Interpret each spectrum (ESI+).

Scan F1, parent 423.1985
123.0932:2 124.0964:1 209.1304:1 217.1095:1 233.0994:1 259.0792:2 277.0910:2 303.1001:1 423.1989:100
The ion is C17H36KO9+. This ion alone may not settle the call. Retention 2.5 min.

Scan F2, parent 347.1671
88.0762:1 213.1097:1[C9H18NaO4+] 301.1614:2[C13H26NaO6+ loss of CH2O2] 347.1671:100[precursor]
Ion C14H28NaO8+, likely [M+Na]+ of C14H28O8; structure open. This ion alone may not settle the call. Confidence 0.73. Retention 2.5 min.

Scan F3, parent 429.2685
87.0445:6[C4H7O2+] 89.0602:94[C4H9O2+] 90.0635:6 103.0757:100[C5H11O2+ from *CCOCCOC] 104.0789:6 133.0859:49 147.1014:23[C7H15O3+ from *CCOCCOCCOC] 177.1119:9[C8H17O4+] 196.2058:53 197.2093:18
[M+H]+ of C19H40O10, probably nonaethylene glycol monomethyl ether, COCCOCCOCCOCCOCCOCCOCCOCCOCCO. Class: Organooxygen compounds. Confidence 0.75. Retention 2.5 min.
Possible structures for C19H40O10 [M+H]+ (probability): nonaethylene glycol monomethyl ether, COCCOCCOCCOCCOCCOCCOCCOCCOCCO, p=0.75; none of these, p=0.25

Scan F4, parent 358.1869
122.0839:14 123.0919:19[C7H11N2+] 149.0708:34[C8H9N2O+] 149.1072:13[C9H13N2+] 166.0973:22[C8H12N3O+] 167.1177:100[C9H15N2O+] 168.1214:12 175.0865:8[C10H11N2O+] 193.0999:17 358.1866:7[precursor]
Ion C18H24N5O3+, likely [M+H]+ of C18H23N5O3; structure open. Confidence 0.86. Retention 2.5 min.

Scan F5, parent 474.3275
87.0445:6[C4H7O2+] 89.0602:73[C4H9O2+] 103.0757:100[C5H11O2+] 133.0859:68 134.0895:5 147.1014:49[C7H15O3+] 177.1120:21[C8H17O4+] 429.2690:26[C19H41O10+ loss of C2H7N] 430.2706:5 474.3268:36[precursor]
Ion C21H48NO10+, likely [M+NH4]+ of C21H44O10; structure open. Class: Organooxygen compounds. A better scan would help confirm this. Confidence 0.82. Retention 2.5 min.

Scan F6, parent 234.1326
111.0443:26[C6H7O2+] 124.0463:13 129.0546:9[C6H9O3+] 146.0410:13 155.0468:9 155.0701:44 173.0807:60[C8H13O4+ loss of C2H7NO] 214.0669:20 217.1067:100[C10H17O5+ loss of NH3] 218.1101:14
Tentatively Lactone G (AA-DEG), O=C1CCCCC(=O)OCCOCCO1 (C10H16O5, [M+NH4]+). Confidence 0.58. Retention 2.5 min.
Possible structures for C10H16O5 [M+NH4]+ (probability): Lactone G (AA-DEG), O=C1CCCCC(=O)OCCOCCO1, p=0.58; none of these, p=0.42

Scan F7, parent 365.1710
111.0443:20[C6H7O2+] 149.0709:29[C8H9N2O+] 155.0701:100 173.0808:23[C8H13O4+] 175.0501:32[C9H7N2O2+] 193.0971:28[C10H13N2O2+] 213.1020:71[C13H13N2O+] 215.1178:24[C13H15N2O+] 259.1074:92[C14H15N2O3+] 365.1701:60[precursor]
Ion C18H25N2O6+, likely [M+H]+ of C18H24N2O6; structure open. Confidence 0.89. Retention 2.6 min.

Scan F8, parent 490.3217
87.0445:7[C4H7O2+] 89.0602:89[C4H9O2+] 90.0634:5 103.0757:100[C5H11O2+ from *CCOCCOC] 104.0789:6 133.0859:61 134.0893:5 147.1014:39[C7H15O3+ from *CCOCCOCCOC] 177.1120:17[C8H17O4+] 473.2952:12[C21H45O11+ loss of NH3]
[M+NH4]+ of C21H44O11, probably COCCOCCOCCOCCOCCOCCOCCOCCOCCOCCO. Class: Organooxygen compounds. Confidence 0.75. Retention 2.6 min.
Possible structures for C21H44O11 [M+NH4]+ (probability): COCCOCCOCCOCCOCCOCCOCCOCCOCCOCCO, p=0.75; none of these, p=0.25

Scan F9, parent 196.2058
83.0860:7[C6H11+ from *C1CCCCC1] 84.0893:1 114.1279:21[C7H16N+ from *N(C)C1CCCCC1] 115.1313:2 196.2058:100[precursor]
[M+H]+ of C13H25N, probably N,N-Dicyclohexylmethylamine, CN(C1CCCCC1)C1CCCCC1. Class: Organonitrogen compounds. Confidence 0.88. Retention 2.6 min.
Possible structures for C13H25N [M+H]+ (probability): N,N-Dicyclohexylmethylamine, CN(C1CCCCC1)C1CCCCC1, p=0.88; N-hept-6-enylcyclohexanamine, C=CCCCCCNC1CCCCC1, p=0.05; none of these, p=0.07

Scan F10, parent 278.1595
89.0601:5[C4H9O2+] 111.0442:10[C6H7O2+] 155.0700:64 156.0734:6 173.0807:39[C8H13O4+] 174.0840:4 217.1067:7[C10H17O5+ loss of C2H7NO] 236.0801:4 261.1328:100[C12H21O6+ loss of NH3] 262.1362:17
Tentatively 1,4,7,10-tetraoxacyclohexadecane-11,16-dione, O=C1CCCCC(=O)OCCOCCOCCO1 (C12H20O6, [M+NH4]+). Confidence 0.61. Retention 2.7 min.
Possible structures for C12H20O6 [M+NH4]+ (probability): 1,4,7,10-tetraoxacyclohexadecane-11,16-dione, O=C1CCCCC(=O)OCCOCCOCCO1, p=0.61; none of these, p=0.39

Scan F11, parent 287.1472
111.0442:4[C6H7O2+] 155.0701:9 173.0807:22 179.0000:4 205.0156:16 214.0584:91[C9H9N3NaO2+ loss of C4H11N] 215.0618:11 244.0664:24 271.0615:3 287.1474:100[precursor]
Best ion formula, uncertain: C13H20N4NaO2+. This ion alone may not settle the call. Confidence 0.71. Retention 2.7 min.

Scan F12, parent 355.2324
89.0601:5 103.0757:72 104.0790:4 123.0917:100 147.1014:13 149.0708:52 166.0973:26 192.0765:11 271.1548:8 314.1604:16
The ion is C16H35O8+. Much of the strong signal is not assigned to this ion. Retention 2.7 min.

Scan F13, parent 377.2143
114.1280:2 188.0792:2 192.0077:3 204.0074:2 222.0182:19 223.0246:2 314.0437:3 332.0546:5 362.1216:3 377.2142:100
The ion is C16H34NaO8+. This ion alone may not settle the call. Retention 2.7 min.

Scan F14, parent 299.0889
89.0602:16[C4H9O2+] 103.0756:42[C5H11O2+] 117.0912:26[C6H13O2+] 123.0918:17 133.0859:9 147.1014:12[C7H15O3+] 203.0226:9 216.1626:10 229.0384:9 299.0885:100[precursor]
Ion C12H20KO6+, likely [M+K]+ of C12H20O6; structure open. This ion alone may not settle the call. Confidence 0.81. Retention 2.7 min.

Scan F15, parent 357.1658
89.0602:5 103.0756:9[C5H11O2+] 123.0917:100[C7H11N2+] 124.0953:9 133.0859:4 149.0708:50[C8H9N2O+] 166.0973:24[C8H12N3O+] 192.0764:10[C9H10N3O2+] 271.1548:7 314.1605:15[C16H20N5O2+ loss of HNCO]
Best ion formula, uncertain: C17H21N6O3+. Confidence 0.53. Retention 2.7 min.

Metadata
Sample origin: Homo sapiens
Mass spectrometer: Q Exactive
Study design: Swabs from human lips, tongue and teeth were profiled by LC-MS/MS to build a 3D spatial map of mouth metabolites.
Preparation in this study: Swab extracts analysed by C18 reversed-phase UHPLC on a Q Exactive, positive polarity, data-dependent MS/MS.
Material: mouth swab
Method: C18 RP-UHPLC, Q Exactive, positive mode
Dataset: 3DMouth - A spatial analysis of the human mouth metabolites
